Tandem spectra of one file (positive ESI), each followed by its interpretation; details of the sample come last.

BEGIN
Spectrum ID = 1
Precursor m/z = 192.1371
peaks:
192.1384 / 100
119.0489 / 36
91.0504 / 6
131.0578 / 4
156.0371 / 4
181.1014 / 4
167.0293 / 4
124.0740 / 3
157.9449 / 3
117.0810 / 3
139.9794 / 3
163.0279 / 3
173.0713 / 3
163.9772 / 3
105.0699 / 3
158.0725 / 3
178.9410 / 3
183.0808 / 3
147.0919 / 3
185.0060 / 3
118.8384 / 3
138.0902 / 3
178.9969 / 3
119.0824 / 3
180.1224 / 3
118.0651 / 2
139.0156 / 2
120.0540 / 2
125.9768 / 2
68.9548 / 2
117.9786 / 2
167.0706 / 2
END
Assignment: Peaks explained: 124.0740 C7H10NO+, 119.0489 C8H7O+. Best ion formula, uncertain: C12H18NO+. Likely class: Benzene and substituted derivatives. Estimated probability 0.84. It comes off at 4.2 min.

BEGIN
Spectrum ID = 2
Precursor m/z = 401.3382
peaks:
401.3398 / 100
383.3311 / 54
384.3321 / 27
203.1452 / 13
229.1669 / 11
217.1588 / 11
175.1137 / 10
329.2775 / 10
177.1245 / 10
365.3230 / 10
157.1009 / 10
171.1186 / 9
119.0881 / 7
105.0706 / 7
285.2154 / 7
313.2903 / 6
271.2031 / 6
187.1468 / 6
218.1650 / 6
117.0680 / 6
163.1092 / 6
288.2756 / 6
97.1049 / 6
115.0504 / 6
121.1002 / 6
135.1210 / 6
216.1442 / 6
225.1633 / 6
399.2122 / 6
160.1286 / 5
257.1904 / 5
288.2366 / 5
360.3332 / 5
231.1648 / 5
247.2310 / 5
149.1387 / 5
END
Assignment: Assigned ions: 383.3311 C27H43O+, 203.1452 C14H19O+. Best ion formula, uncertain: C27H45O2+. Estimated probability 0.84. It comes off at 10.2 min.
Possible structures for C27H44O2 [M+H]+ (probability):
  alfacalcidol, C=C1C(=CC=C2CCCC3(C)C2CCC3C(C)CCCC(C)C)CC(O)CC1O: 0.21
  Cholesta-5,7-diene-1,3-diol, CC(C)CCCC(C)C1CCC2C3=CC=C4CC(O)CC(O)C4(C)C3CCC21C: 0.05
  7-Dehydrocholesterol 5,6-oxide, CC(C)CCCC(C)C1CCC2C3=CC4OC45CC(O)CCC5(C)C3CCC21C: 0.05
  other: 0.69

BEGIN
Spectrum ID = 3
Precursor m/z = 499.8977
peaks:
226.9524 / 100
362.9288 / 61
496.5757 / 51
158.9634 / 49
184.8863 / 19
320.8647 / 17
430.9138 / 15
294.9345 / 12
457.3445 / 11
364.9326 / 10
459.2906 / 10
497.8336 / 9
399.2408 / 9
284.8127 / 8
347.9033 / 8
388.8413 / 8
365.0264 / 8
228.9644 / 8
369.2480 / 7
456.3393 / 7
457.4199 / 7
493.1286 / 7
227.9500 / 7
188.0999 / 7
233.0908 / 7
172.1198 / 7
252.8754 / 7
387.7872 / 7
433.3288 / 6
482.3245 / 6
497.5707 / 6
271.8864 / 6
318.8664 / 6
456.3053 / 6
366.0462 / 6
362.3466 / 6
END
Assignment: Reads as inorganic or metal-containing ion. A better scan would help confirm this. Estimated probability 0.66. It comes off at 11.2 min.

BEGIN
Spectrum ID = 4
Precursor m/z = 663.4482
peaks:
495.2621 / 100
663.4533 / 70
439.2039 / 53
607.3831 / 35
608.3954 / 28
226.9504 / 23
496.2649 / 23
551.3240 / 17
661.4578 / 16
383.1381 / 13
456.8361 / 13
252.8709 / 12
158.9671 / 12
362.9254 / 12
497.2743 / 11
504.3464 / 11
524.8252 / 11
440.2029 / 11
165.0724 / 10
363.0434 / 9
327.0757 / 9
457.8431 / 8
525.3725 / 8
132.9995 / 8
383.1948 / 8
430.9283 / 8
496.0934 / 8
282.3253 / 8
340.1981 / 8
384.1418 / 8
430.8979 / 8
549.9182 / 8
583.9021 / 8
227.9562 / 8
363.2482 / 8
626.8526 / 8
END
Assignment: Best ion formula, uncertain: C42H64O4P+. Estimated probability 0.89. It comes off at 12.1 min.
Possible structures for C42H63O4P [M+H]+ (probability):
  Tris(2,4-di-tert-butylphenyl)phosphate, CC(C)(C)c1ccc(OP(=O)(Oc2ccc(C(C)(C)C)cc2C(C)(C)C)Oc2ccc(C(C)(C)C)cc2C(C)(C)C)c(C(C)(C)C)c1: 0.23
  tris(2,6-ditert-butylphenyl) phosphate, CC(C)(C)c1cccc(C(C)(C)C)c1OP(=O)(Oc1c(C(C)(C)C)cccc1C(C)(C)C)Oc1c(C(C)(C)C)cccc1C(C)(C)C: 0.04
  other: 0.73

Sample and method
Source: Cyanobacteria
MS platform: maXis
Study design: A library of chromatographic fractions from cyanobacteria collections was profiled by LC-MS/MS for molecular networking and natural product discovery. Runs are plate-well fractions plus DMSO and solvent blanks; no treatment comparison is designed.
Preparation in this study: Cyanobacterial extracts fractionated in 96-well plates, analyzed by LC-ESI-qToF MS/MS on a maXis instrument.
Sample: method: LC-ESI-qToF MS/MS, maXis
Study: Cyanobacteria
